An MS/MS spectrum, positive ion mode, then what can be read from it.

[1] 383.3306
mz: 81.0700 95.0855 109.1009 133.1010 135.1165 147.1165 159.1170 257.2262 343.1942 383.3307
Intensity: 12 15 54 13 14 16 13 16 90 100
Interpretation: Ion formula probably C27H43O+. Another ion of the same compound would help confirm this. Retention time: 7.8 min.
Assigned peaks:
  81.0700 C6H9+
  95.0855 C7H11+
  109.1009 C8H13+
  133.1010 C10H13+
  135.1165 C10H15+
  147.1165 C11H15+
  159.1170 C12H15+
  257.2262 C19H29+
  383.3307 C27H43O+ precursor

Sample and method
Source: Rattus
Acquired on: Q Exactive
Preparation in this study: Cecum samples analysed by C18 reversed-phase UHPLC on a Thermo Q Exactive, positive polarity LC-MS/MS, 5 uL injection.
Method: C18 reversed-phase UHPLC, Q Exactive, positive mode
Material: cecum
Dataset: SEED - Rat Cecum
Tags: SEED, CMI, rat, cecum
